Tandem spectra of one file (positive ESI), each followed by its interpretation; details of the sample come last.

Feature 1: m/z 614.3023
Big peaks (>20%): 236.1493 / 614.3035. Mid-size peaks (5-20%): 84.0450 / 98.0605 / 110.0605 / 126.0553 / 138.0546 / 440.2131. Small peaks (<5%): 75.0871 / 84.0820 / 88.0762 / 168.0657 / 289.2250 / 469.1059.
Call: Fragments with one fitting formula: 126.0553 C6H8NO2+, 110.0605 C6H8NO+, 98.0605 C5H8NO+, 84.0450 C4H6NO+. Retention time: 2.5 min.

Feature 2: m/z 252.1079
Big peaks (>20%): 143.0341 [C6H7O4+]. Mid-size peaks (5-20%): 101.0238 [C4H5O3+] / 111.0445 [C6H7O2+] / 119.0342 [C4H7O4+] / 139.0392 [C7H7O3+] / 153.0548 [C8H9O3+] / 171.0653 [C8H11O4+] / 175.0604 [C7H11O5+] / 192.1018 / 234.1125. Small peaks (<5%): 83.0498 [C5H7O+] / 85.0291 / 129.0547 / 203.0913 / 206.1174 / 220.0967 / 234.0765.
Call: [M+NH4]+ of C9H14O7; probably Trimethyl citrate, COC(=O)CC(O)(CC(=O)OC)C(=O)OC or a near isomer. Class: Carboxylic acids and derivatives. Retention time: 3.7 min.

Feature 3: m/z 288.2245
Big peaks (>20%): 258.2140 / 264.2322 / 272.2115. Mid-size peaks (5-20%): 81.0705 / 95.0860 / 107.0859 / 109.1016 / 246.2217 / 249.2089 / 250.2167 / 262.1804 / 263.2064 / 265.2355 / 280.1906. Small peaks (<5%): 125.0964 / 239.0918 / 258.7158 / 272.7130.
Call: Precursor loses CH2O to 258.2140. Fragments with one fitting formula: 81.0705 C6H9+. Retention time: 6.7 min.

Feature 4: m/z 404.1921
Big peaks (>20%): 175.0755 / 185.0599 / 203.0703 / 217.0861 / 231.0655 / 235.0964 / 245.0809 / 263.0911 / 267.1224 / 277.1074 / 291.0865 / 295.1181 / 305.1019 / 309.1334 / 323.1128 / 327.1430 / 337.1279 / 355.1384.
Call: Likely calcium adduct ion: CaC12H34N3O9+. Retention time: 7.7 min.

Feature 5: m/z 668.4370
Big peaks (>20%): 85.0655 [C5H9O+] / 88.0398 [C3H6NO2+] / 99.0811 [C6H11O+] / 309.2267 / 668.4384 [precursor]. Mid-size peaks (5-20%): 81.0705 [C6H9+] / 93.0706 [C7H9+] / 95.0498 [C6H7O+] / 95.0861 [C7H11+] / 97.0655 [C6H9O+] / 107.0863 [C8H11+] / 111.0811 [C7H11O+] / 121.1017 [C9H13+] / 132.0445 [C8H6NO+] / 161.0970 [C11H13O+] / 298.2023 [C16H28NO4+] / 401.1716 / 650.4269 [C36H60NO9+].
Call: Tentative composition C36H62NO10+. Retention time: 8.3 min.

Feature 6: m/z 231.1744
Big peaks (>20%): 105.0703 [C8H9+] / 133.1013 [C10H13+] / 143.0858 [C11H11+] / 145.1013 [C11H13+] / 147.1170 [C11H15+] / 157.1013 [C12H13+] / 171.0803 / 171.1169 [C13H15+] / 185.1326 [C14H17+] / 213.1278 / 213.1635 / 231.1743 [precursor]. Mid-size peaks (5-20%): 91.0548 [C7H7+] / 119.0859 [C9H11+] / 121.1013 [C9H13+] / 131.0857 [C10H11+] / 189.1273 [C13H17O+] / 203.1062.
Call: Composition C16H23O+; not identified further. Retention time: 9.2 min.

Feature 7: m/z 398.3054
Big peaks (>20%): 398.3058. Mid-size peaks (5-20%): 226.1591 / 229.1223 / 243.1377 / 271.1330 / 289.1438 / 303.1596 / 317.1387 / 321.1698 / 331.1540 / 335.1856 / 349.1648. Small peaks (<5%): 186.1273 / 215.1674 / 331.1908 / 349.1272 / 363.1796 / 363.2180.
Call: No confident match or formula. Retention time: 9.3 min.

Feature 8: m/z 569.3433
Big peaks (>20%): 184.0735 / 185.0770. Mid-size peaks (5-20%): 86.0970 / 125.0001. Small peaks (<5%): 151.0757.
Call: A weak lead: LPC 22:6, C30H50NO7P, [M+H]+. What was isolated is the M+1 isotope of that ion. Retention time: 10.0 min.

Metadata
Source given for the study: environmental samples
Instrument: Q Exactive
Study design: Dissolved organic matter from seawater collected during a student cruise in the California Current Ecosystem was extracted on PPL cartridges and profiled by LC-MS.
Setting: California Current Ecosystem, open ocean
Extract: solid-phase extraction, PPL cartridge
Material: seawater dissolved organic matter
Dataset: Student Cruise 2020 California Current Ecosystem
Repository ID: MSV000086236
